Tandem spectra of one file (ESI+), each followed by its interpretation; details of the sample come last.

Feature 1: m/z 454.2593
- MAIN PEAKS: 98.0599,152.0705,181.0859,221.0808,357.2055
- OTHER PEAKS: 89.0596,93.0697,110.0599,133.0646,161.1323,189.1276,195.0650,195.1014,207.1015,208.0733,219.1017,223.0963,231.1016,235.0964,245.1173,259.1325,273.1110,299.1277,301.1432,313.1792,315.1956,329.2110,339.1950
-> Ion formula probably C27H36NO5+. Estimated probability 0.59.
Peak assignments: 93.0697 C7H9+ | 98.0599 C5H8NO+ | 110.0599 C6H8NO+ | 133.0646 C9H9O+ | 152.0705 C8H10NO2+ | 161.1323 C12H17+ | 181.0859 C10H13O3+ | 189.1276 C13H17O+ | 195.0650 C10H11O4+ | 195.1014 C11H15O3+ | 207.1015 C12H15O3+ | 219.1017 C13H15O3+ | 221.0808 C12H13O4+ | 223.0963 C12H15O4+ | 235.0964 C13H15O4+ | 245.1173 C15H17O3+ | 259.1325 C16H19O3+ | 273.1110 C16H17O4+ | 299.1277 C18H19O4+ | 301.1432 C18H21O4+ | 313.1792 C20H25O3+ | 315.1956 C20H27O3+ | 329.2110 C21H29O3+ | 339.1950 C22H27O3+ | 357.2055 C22H29O4+ (C5H7NO lost)

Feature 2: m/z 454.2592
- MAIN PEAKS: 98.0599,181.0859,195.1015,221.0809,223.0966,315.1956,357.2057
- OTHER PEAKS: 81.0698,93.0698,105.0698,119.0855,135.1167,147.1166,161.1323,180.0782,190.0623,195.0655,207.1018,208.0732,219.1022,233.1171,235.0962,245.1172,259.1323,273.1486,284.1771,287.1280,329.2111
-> Ion formula probably C27H36NO5+. Estimated probability 0.74.
Peak assignments: 81.0698 C6H9+ | 93.0698 C7H9+ | 98.0599 C5H8NO+ | 105.0698 C8H9+ | 119.0855 C9H11+ | 135.1167 C10H15+ | 147.1166 C11H15+ | 161.1323 C12H17+ | 181.0859 C10H13O3+ | 195.0655 C10H11O4+ | 195.1015 C11H15O3+ | 207.1018 C12H15O3+ | 208.0732 C11H12O4+• | 221.0809 C12H13O4+ | 223.0966 C12H15O4+ | 233.1171 C14H17O3+ | 235.0962 C13H15O4+ | 245.1172 C15H17O3+ | 259.1323 C16H19O3+ | 273.1486 C17H21O3+ | 287.1280 C17H19O4+ | 315.1956 C20H27O3+ | 329.2111 C21H29O3+ | 357.2057 C22H29O4+ (C5H7NO lost)

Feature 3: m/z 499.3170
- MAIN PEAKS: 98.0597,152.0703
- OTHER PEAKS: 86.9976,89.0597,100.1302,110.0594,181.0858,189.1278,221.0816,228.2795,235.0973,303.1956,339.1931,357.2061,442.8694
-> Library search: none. No confident formula. By mass alone: 152.0703 C8H10NO2+, 110.0594 C6H8NO+, 98.0597 C5H8NO+.

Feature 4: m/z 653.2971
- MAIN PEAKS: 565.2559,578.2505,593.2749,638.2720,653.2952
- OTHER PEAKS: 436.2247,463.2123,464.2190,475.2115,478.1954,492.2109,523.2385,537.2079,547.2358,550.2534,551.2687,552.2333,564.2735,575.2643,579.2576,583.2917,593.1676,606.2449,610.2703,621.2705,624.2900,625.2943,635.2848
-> Ion formula probably C37H41N4O7+. Estimated probability 0.59.
Peak assignments: 492.2109 C27H30N3O6+ | 523.2385 C36H31N2O2+ | 550.2534 C30H36N3O7+ | 564.2735 C36H38NO5+ (CH3N3O2 lost) | 575.2643 C35H35N4O4+ (C2H6O3 lost) | 578.2505 C34H34N4O5+• | 579.2576 C34H35N4O5+ (C3H6O2 lost) | 593.2749 C35H37N4O5+ (C2H4O2 lost) | 621.2705 C36H37N4O6+ (CH4O lost) | 635.2848 C37H39N4O6+ (H2O lost) | 638.2720 C36H38N4O7+• | 653.2952 C37H41N4O7+ precursor

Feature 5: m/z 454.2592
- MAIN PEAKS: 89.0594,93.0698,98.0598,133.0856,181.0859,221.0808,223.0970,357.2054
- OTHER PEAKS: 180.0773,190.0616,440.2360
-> Ion formula probably C27H36NO5+. A better scan would help confirm this. Estimated probability 0.72.
Peak assignments: 93.0698 C7H9+ | 98.0598 C5H8NO+ | 180.0773 C10H12O3+• | 181.0859 C10H13O3+ | 190.0616 C11H10O3+• | 221.0808 C12H13O4+ | 223.0970 C12H15O4+ | 357.2054 C22H29O4+ (C5H7NO lost)

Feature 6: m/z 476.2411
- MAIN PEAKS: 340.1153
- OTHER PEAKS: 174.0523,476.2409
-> Ion formula probably C27H35NNaO5+. Another ion of the same compound would help confirm this. Estimated probability 0.72.
Peak assignments: 174.0523 C8H9NNaO2+ | 340.1153 C17H19NNaO5+ | 476.2409 C27H35NNaO5+ precursor

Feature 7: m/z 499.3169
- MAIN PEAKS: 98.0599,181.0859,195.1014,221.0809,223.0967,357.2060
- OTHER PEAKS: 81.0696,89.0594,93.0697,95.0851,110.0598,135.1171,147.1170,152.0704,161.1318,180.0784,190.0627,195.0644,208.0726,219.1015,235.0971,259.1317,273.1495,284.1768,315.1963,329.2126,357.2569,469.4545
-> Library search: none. No confident formula. By mass alone: 152.0704 C8H10NO2+, 98.0599 C5H8NO+, 93.0697 C7H9+, 81.0696 C6H9+.

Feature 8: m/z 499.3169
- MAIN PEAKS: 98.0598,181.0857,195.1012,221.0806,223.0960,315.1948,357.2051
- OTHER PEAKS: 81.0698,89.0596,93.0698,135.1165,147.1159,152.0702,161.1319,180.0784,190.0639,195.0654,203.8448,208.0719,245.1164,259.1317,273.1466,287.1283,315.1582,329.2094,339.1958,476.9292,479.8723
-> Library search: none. Ranked ion formulas (unconfirmed): C29H43N2O5+ 0.56. Assuming C29H43N2O5+: assigned ions: 357.2051 C22H29O4+, 315.1948 C20H27O3+, 315.1582 C19H23O4+, 259.1317 C16H19O3+, 245.1164 C15H17O3+, 223.0960 C12H15O4+, 221.0806 C12H13O4+, 195.1012 C11H15O3+, 181.0857 C10H13O3+, 161.1319 C12H17+, 152.0702 C8H10NO2+, 147.1159 C11H15+, 98.0598 C5H8NO+, 93.0698 C7H9+, 81.0698 C6H9+.

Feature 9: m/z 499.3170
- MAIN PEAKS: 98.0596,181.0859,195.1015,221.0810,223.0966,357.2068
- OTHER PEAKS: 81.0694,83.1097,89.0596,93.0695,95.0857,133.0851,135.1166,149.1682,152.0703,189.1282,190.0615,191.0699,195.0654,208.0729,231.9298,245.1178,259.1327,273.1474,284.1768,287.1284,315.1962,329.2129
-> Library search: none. No confident formula. By mass alone: 152.0703 C8H10NO2+, 98.0596 C5H8NO+, 89.0596 C4H9O2+.

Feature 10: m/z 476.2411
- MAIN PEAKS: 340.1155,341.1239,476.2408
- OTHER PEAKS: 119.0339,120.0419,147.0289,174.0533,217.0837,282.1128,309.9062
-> Ion formula probably C27H35NNaO5+. Another ion of the same compound would help confirm this. Estimated probability 0.72.
Peak assignments: 119.0339 C4H7O4+ | 120.0419 C5H7NNaO+ | 147.0289 C5H7O5+ | 217.0837 C11H14NaO3+ | 282.1128 C17H16NO3+ | 340.1155 C17H19NNaO5+ | 476.2408 C27H35NNaO5+ precursor

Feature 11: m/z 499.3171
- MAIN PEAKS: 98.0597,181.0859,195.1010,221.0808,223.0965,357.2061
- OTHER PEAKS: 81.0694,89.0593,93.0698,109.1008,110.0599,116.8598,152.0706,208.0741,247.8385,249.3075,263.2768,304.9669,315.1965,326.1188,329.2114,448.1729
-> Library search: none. Ranked ion formulas (unconfirmed): C29H43N2O5+ 0.67. Assuming C29H43N2O5+: assigned ions: 357.2061 C22H29O4+, 329.2114 C21H29O3+, 223.0965 C12H15O4+, 221.0808 C12H13O4+, 195.1010 C11H15O3+, 181.0859 C10H13O3+, 152.0706 C8H10NO2+, 110.0599 C6H8NO+, 109.1008 C8H13+, 98.0597 C5H8NO+, 93.0698 C7H9+, 81.0694 C6H9+.

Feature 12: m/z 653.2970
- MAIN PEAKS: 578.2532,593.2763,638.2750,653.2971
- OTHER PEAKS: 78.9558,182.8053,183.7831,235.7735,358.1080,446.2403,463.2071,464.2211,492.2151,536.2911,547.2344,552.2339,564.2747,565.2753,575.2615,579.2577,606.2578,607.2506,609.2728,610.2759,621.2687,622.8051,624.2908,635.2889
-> Ion formula probably C37H41N4O7+.

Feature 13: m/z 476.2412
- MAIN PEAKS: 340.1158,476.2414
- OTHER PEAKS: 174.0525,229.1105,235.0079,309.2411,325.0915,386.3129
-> Ion formula probably C27H35NNaO5+. Another ion of the same compound would help confirm this. Estimated probability 0.72.
Peak assignments: 174.0525 C8H9NNaO2+ | 340.1158 C17H19NNaO5+ | 476.2414 C27H35NNaO5+ precursor

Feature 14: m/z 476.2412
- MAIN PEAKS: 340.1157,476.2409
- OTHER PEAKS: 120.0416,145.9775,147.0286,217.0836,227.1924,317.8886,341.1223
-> Ion formula probably C27H35NNaO5+. Another ion of the same compound would help confirm this. Estimated probability 0.72.
Peak assignments: 120.0416 C5H7NNaO+ | 147.0286 C5H7O5+ | 217.0836 C11H14NaO3+ | 340.1157 C17H19NNaO5+ | 341.1223 C17H20NNaO5+• | 476.2409 C27H35NNaO5+ precursor

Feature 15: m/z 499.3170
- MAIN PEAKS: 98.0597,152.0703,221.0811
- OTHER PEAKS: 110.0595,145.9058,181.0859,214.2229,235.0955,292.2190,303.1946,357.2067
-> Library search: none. No confident formula. By mass alone: 152.0703 C8H10NO2+, 110.0595 C6H8NO+, 98.0597 C5H8NO+.

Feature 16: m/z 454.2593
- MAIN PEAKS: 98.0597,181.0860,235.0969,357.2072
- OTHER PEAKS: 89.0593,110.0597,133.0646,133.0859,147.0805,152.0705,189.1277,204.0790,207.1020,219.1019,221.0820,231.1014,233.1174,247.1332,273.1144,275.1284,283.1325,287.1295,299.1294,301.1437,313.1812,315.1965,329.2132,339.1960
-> Ion formula probably C27H36NO5+. Estimated probability 0.59.
Peak assignments: 98.0597 C5H8NO+ | 110.0597 C6H8NO+ | 133.0646 C9H9O+ | 147.0805 C10H11O+ | 152.0705 C8H10NO2+ | 181.0860 C10H13O3+ | 189.1277 C13H17O+ | 207.1020 C12H15O3+ | 219.1019 C13H15O3+ | 231.1014 C14H15O3+ | 233.1174 C14H17O3+ | 235.0969 C13H15O4+ | 247.1332 C15H19O3+ | 283.1325 C18H19O3+ | 301.1437 C18H21O4+ | 357.2072 C25H27NO+•

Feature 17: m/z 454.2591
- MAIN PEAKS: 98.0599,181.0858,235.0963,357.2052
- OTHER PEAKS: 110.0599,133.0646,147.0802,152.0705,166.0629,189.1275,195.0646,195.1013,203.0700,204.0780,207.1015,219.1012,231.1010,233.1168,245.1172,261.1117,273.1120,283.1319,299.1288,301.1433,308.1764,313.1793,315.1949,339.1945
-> Ion formula probably C27H36NO5+. Estimated probability 0.59.
Peak assignments: 98.0599 C5H8NO+ | 110.0599 C6H8NO+ | 133.0646 C9H9O+ | 147.0802 C10H11O+ | 152.0705 C8H10NO2+ | 181.0858 C10H13O3+ | 189.1275 C13H17O+ | 203.0700 C12H11O3+ | 207.1015 C12H15O3+ | 219.1012 C13H15O3+ | 231.1010 C14H15O3+ | 233.1168 C14H17O3+ | 235.0963 C13H15O4+ | 245.1172 C15H17O3+ | 273.1120 C16H17O4+ | 301.1433 C18H21O4+ | 313.1793 C20H25O3+ | 315.1949 C20H27O3+ | 339.1945 C22H27O3+ | 357.2052 C22H29O4+ (C5H7NO lost)

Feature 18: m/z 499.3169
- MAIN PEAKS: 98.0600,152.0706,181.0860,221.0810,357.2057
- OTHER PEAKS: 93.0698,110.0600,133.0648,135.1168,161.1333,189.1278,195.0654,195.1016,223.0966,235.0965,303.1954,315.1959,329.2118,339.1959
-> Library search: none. Ranked ion formulas (unconfirmed): C29H43N2O5+ 0.70. Assuming C29H43N2O5+: main product ions: 357.2057 C22H29O4+, 315.1959 C20H27O3+, 303.1954 C19H27O3+, 235.0965 C13H15O4+, 223.0966 C12H15O4+, 221.0810 C12H13O4+, 195.1016 C11H15O3+, 195.0654 C10H11O4+, 181.0860 C10H13O3+, 152.0706 C8H10NO2+, 110.0600 C6H8NO+, 98.0600 C5H8NO+.

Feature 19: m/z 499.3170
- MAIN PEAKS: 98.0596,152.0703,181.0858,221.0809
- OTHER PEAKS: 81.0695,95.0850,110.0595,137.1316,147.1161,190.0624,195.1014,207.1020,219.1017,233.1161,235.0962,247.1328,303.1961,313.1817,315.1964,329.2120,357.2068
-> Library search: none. No confident formula. By mass alone: 152.0703 C8H10NO2+, 110.0595 C6H8NO+, 98.0596 C5H8NO+, 81.0695 C6H9+.
